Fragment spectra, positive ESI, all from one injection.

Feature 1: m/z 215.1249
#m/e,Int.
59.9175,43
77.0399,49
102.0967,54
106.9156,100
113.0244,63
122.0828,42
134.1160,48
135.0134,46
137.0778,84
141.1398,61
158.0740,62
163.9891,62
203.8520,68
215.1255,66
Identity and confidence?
Losses from the precursor: C6H6 to 137.0778. Formula: undetermined. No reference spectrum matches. It comes off at 150 s. Collision energy 15.

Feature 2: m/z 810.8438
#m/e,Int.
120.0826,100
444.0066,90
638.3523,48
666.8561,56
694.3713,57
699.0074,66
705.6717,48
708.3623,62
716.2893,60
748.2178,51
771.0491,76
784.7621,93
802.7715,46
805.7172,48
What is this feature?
Reads as multiply charged ion. This ion alone may not settle the call. Estimated probability 0.90. The spectrum may be mixed. It comes off at 406 s. Collision energy 15.

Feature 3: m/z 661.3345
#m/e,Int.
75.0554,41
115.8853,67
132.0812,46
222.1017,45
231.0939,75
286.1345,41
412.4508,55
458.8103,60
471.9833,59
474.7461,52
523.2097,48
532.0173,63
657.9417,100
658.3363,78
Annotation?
Formula: undetermined. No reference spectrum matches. The spectrum may be mixed. It comes off at 172 s. Collision energy 15.

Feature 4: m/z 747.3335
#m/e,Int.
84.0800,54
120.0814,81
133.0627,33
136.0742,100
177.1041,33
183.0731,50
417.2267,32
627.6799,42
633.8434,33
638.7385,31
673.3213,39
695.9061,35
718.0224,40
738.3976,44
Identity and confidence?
Formula: undetermined. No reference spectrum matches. The spectrum may be mixed. It comes off at 378 s. Collision energy 15.

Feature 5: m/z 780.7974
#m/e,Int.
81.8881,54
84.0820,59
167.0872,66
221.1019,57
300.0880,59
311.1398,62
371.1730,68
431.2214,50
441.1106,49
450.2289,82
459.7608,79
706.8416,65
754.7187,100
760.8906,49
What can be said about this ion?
Formula: undetermined. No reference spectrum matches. The spectrum may be mixed. It comes off at 217 s. Collision energy 15.

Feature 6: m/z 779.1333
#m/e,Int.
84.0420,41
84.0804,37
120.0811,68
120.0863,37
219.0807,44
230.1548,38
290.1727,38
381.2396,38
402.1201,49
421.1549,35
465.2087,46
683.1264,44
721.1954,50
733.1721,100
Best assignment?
Formula: undetermined. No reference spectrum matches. The spectrum may be mixed. It comes off at 407 s. Collision energy 15.

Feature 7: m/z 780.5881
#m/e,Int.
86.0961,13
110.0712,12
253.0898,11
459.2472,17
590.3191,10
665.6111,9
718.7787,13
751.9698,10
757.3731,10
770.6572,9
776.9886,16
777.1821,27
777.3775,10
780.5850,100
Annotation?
Best ion formula, uncertain: C45H83NO7P+. The spectrum may be mixed. It comes off at 199 s. Collision energy 15.

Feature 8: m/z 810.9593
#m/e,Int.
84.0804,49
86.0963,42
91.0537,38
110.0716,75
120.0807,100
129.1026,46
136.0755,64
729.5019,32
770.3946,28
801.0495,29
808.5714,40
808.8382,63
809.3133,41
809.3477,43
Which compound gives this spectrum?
Formula: undetermined. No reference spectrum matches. The spectrum may be mixed. It comes off at 372 s. Collision energy 15.

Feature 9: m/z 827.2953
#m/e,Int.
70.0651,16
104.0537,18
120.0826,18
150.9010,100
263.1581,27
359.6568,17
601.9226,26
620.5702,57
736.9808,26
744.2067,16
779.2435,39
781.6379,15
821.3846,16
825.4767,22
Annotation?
Formula: undetermined. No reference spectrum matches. The spectrum may be mixed. It comes off at 382 s. Collision energy 15.

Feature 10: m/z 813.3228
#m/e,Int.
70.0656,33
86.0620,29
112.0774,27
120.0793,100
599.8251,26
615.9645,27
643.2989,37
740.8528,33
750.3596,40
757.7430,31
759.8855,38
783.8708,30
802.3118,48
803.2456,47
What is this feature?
Formula: undetermined. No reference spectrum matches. The spectrum may be mixed. It comes off at 416 s. Collision energy 15.

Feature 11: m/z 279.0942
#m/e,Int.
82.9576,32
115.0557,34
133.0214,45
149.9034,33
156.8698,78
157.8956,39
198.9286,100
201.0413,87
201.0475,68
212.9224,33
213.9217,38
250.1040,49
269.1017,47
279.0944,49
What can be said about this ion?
Losses from the precursor: C6H6 to 201.0475. Formula: undetermined. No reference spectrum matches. It comes off at 297 s. Collision energy 15.

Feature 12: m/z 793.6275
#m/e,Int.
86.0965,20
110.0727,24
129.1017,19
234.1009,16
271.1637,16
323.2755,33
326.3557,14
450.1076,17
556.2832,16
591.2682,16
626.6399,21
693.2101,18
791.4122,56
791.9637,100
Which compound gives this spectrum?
Formula: undetermined. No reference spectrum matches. The spectrum may be mixed. It comes off at 399 s. Collision energy 15.

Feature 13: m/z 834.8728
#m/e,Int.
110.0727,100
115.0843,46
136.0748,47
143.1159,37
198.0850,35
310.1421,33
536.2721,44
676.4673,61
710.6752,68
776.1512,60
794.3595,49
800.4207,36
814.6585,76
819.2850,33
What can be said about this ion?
Formula: undetermined. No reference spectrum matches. The spectrum may be mixed. It comes off at 379 s. Collision energy 15.

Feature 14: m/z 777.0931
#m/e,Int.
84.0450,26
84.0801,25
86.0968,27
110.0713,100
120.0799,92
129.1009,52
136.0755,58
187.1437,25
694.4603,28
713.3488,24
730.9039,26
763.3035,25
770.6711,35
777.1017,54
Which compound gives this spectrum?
Formula: undetermined. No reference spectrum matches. The spectrum may be mixed. It comes off at 373 s. Collision energy 15.

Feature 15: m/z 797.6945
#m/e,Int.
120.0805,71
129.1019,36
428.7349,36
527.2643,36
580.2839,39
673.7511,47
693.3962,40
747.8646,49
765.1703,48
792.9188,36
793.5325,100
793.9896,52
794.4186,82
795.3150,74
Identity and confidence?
Formula: undetermined. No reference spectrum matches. The spectrum may be mixed. It comes off at 365 s. Collision energy 15.

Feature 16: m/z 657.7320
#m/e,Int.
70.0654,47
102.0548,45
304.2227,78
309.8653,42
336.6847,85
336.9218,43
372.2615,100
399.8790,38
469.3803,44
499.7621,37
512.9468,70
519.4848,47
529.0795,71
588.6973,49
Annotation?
Formula: undetermined. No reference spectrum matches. The spectrum may be mixed. It comes off at 224 s. Collision energy 15.

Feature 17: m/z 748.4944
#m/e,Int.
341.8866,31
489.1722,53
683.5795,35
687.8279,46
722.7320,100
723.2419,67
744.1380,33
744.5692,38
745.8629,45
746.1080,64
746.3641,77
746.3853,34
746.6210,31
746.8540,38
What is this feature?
Formula: undetermined. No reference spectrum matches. The spectrum may be mixed. It comes off at 369 s. Collision energy 15.

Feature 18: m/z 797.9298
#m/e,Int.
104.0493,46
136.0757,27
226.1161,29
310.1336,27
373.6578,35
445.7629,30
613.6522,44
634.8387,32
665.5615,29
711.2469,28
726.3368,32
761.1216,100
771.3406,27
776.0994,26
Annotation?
Formula: undetermined. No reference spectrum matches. The spectrum may be mixed. It comes off at 382 s. Collision energy 15.

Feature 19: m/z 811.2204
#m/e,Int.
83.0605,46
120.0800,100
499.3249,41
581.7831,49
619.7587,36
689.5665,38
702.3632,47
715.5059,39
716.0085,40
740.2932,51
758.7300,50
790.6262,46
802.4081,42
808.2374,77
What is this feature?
Formula: undetermined. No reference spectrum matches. The spectrum may be mixed. It comes off at 412 s. Collision energy 15.

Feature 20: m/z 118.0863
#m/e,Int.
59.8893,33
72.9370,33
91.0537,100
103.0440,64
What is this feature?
Best ion formula, uncertain: C5H12NO2+. Much of the strong signal is not assigned to this ion. The spectrum may be mixed. It comes off at 216 s. Collision energy 15.

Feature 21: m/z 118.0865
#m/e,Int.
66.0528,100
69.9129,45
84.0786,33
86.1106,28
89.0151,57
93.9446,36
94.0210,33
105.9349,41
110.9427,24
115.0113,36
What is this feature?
Best ion formula, uncertain: C5H12NO2+. Much of the strong signal is not assigned to this ion. It comes off at 110 s. Collision energy 15.

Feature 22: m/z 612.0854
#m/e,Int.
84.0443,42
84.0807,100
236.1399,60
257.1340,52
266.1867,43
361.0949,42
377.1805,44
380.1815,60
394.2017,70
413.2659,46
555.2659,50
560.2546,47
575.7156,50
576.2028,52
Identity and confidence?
Formula: undetermined. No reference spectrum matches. The spectrum may be mixed. It comes off at 330 s. Collision energy 15.

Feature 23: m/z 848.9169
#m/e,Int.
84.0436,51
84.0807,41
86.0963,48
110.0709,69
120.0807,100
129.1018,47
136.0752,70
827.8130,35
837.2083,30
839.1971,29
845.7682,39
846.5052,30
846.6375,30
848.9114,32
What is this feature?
Formula: undetermined. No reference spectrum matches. The spectrum may be mixed. It comes off at 375 s. Collision energy 15.

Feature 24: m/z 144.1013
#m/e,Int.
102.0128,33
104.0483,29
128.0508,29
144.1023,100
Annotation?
Best ion formula, uncertain: C7H14NO2+. The spectrum may be mixed. It comes off at 169 s. Collision energy 15.

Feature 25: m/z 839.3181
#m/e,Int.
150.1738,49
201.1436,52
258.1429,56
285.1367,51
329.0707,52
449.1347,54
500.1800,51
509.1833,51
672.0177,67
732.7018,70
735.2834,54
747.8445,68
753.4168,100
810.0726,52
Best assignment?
Formula: undetermined. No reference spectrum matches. The spectrum may be mixed. It comes off at 417 s. Collision energy 15.

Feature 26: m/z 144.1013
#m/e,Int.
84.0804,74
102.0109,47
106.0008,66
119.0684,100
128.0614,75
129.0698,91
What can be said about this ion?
Best ion formula, uncertain: C7H14NO2+. Much of the strong signal is not assigned to this ion. The spectrum may be mixed. It comes off at 252 s. Collision energy 15.

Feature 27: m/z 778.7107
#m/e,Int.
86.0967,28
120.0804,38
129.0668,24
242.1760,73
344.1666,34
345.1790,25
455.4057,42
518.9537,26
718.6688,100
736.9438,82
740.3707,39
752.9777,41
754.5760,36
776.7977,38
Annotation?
Formula: undetermined. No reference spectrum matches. The spectrum may be mixed. It comes off at 390 s. Collision energy 15.

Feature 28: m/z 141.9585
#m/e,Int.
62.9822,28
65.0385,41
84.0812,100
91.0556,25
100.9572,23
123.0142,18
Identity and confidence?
Formula: undetermined. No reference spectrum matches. It comes off at 4 s. Collision energy 15.

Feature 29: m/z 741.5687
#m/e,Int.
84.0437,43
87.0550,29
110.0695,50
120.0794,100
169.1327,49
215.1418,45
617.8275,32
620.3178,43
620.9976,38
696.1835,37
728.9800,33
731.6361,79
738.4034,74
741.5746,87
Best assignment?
Formula: undetermined. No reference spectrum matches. The spectrum may be mixed. It comes off at 370 s. Collision energy 15.

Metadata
MS platform: Waters SYNAPT G2-S
